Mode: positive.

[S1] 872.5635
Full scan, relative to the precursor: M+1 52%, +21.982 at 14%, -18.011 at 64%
(104.1070 2); (125.0002 2); (184.0731 100) "C5H15NO4P+"; (185.0772 3); (689.4807 2); (872.5596 5) "C46H83NO12P+ precursor"
Annotation: Tentative composition C46H83NO12P+. (p = 0.57). RT = 301 s Energy setting: 30.

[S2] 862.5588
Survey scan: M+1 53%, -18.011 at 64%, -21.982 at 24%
(124.9995 3); (184.0732 100) "C5H15NO4P+"; (185.0764 3)
Annotation: Tentative composition C48H81NO10P+. Class: Glycerophospholipids. (p = 0.82). RT = 302 s Energy setting: 30.
Structure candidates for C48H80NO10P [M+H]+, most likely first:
0.04 CCCCCC=CCC=CCC=CC=CC(=O)CCCC(=O)OC(COC(=O)CCCCCCCCc1oc(CCCCC)c(C)c1C)COP(=O)([O-])OCC[N+](C)(C)C
0.04 CCCCCC=CCC=CCC=CC=CC(=O)CCCC(=O)OC(COC(=O)CCCCCCCCCCc1oc(CCC)c(C)c1C)COP(=O)([O-])OCC[N+](C)(C)C
0.03 CCC=CC(O)CC=CC=CCC=CCC=CCCCC(=O)OC(COC(=O)CCCCCCCCc1oc(CCCCC)c(C)c1C)COP(=O)([O-])OCC[N+](C)(C)C
0.03 CCCCCC=CCC=CCC=CC=CC(=O)CCCC(=O)OCC(COP(=O)([O-])OCC[N+](C)(C)C)OC(=O)CCCCCCCCc1oc(CCCCC)c(C)c1C
0.86 something else

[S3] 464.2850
(74.0962 100) "C4H12N+"; (88.1121 34) "C5H14N+"; (101.0592 17) "C5H9O2+"; (171.9043 17); (250.8138 16); (401.9537 17); (438.7171 16)
Annotation: Tentative composition C22H42NO9+. Another ion of the same compound would help confirm this. (p = 0.83) The spectrum may be mixed. RT = 301 s Energy setting: 30.

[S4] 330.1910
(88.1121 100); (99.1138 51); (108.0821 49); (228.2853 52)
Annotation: Tentative composition C16H28NO6+. This scan alone may not settle the call. The spectrum may be mixed. RT = 302 s Energy setting: 30.

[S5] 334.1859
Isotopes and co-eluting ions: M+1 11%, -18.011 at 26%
(63.0392 22); (82.9635 28); (97.0648 100) "C6H9O+"; (101.0593 39) "C5H9O2+"; (111.0800 27) "C7H11O+"; (113.0599 57) "C6H9O2+"; (129.9600 29); (305.1792 27)
Annotation: Ion formula C15H28NO7+; adduct and structure open. This scan alone may not settle the call. (p = 0.92). RT = 302 s Energy setting: 30.

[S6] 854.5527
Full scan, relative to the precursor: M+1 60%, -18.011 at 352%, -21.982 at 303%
(116.1385 3); (155.9494 2); (184.0729 100) "C5H15NO4P+"; (185.0767 5); (357.0846 3); (502.0197 2); (639.3391 3); (854.5515 5) "C46H81NO11P+ precursor"
Annotation: Tentative composition C46H81NO11P+. (p = 0.59). RT = 302 s Energy setting: 30.
Structure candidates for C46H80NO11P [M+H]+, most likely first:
0.10 PC(18:4(6Z,9Z,12Z,15Z)/PGF1alpha), CCC=CCC=CCC=CCC=CCCCCC(=O)OCC(COP(=O)([O-])OCC[N+](C)(C)C)OC(=O)CCCCCCC1C(O)CC(O)C1C=CC(O)CCCCC
0.90 something else

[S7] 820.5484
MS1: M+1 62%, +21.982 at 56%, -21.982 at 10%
(86.0963 4) "C5H12N+"; (184.0731 100) "C5H15NO4P+"; (185.0764 3); (820.5453 2) "C46H79NO9P+ precursor"
Annotation: Likely the lipid PC 38:7;O (C46H78NO9P, [M+H]+). (p = 0.89). RT = 302 s Energy setting: 30.

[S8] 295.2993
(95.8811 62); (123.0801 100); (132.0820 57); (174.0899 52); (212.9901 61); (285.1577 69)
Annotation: Ion formula C20H39O+; adduct and structure open. This scan alone may not settle the call. The spectrum may be mixed. RT = 303 s Energy setting: 30.

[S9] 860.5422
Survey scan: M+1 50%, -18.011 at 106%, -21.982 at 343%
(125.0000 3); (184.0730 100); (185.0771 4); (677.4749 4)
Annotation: Tentative composition C46H80NNaO10P+. Another ion of the same compound would help confirm this. (p = 0.77). RT = 303 s Energy setting: 30.

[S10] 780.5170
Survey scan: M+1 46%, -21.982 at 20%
(86.0966 4); (184.0731 100) "C5H15NO4P+"; (780.5198 3) "C43H75NO9P+ precursor"
Annotation: Tentative composition C43H75NO9P+. RT = 303 s Energy setting: 30.

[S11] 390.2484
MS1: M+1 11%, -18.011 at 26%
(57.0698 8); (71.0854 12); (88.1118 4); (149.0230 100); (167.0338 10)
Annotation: Low-mass fragments fit 71.0854 C5H11+, 57.0698 C4H9+. Formula: undetermined. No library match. RT = 303 s Energy setting: 30.

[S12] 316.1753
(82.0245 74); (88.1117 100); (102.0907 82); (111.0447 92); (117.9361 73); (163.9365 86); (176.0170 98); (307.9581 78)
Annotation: Tentative composition C15H26NO6+. This scan alone may not settle the call. Some main peaks are unassigned, so the spectrum may be mixed. The spectrum may be mixed. RT = 301 s Energy setting: 30.

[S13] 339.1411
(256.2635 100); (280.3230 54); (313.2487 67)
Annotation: Ion formula C15H24NaO7+; adduct and structure open. Another ion of the same compound would help confirm this. The spectrum may be mixed. RT = 303 s Energy setting: 30.

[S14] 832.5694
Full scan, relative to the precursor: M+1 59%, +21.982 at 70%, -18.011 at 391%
(184.0731 100) "C5H15NO4P+"; (185.0769 3)
Annotation: Tentative composition C44H83NO11P+. (p = 0.65). RT = 302 s Energy setting: 30.
Structure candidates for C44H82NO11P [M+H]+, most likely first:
0.10 p-isopgf2-pc, CCCCCCCCCCCCCCCC(=O)OCC(COP(=O)([O-])OCC[N+](C)(C)C)OC(=O)CCCC=CCC1C(O)CC(O)C1C=CC(O)CCCCC
0.90 something else

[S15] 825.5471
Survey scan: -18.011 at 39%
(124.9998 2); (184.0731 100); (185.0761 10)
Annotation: Ion formula C45H79NO10P+; adduct and structure open. What was isolated is the M+1 isotope of that ion. (p = 0.90). RT = 303 s Energy setting: 30.

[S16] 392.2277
(57.0698 13) "C4H9+"; (58.0731 2); (71.0853 15) "C5H11+"; (72.0888 5); (88.1119 4); (97.0649 2); (149.0231 100) "C8H5O3+"; (150.0264 42); (167.0336 15) "C8H7O4+"; (168.0369 5)
Annotation: Tentative composition C18H34NO8+. Another ion of the same compound would help confirm this. (p = 0.68) The spectrum may be mixed. RT = 303 s Energy setting: 30.

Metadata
Sample origin: Caenorhabditis elegans
Instrument: Thermo Orbitrap ID-X Tribrid
Medium: NGM plates with OP50, 51 mM NaCl
Time: day 1 adult
Material: whole worms (day 1 adults)
Genotype: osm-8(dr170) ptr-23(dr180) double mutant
Method: positive mode lipidomics, C18
Sample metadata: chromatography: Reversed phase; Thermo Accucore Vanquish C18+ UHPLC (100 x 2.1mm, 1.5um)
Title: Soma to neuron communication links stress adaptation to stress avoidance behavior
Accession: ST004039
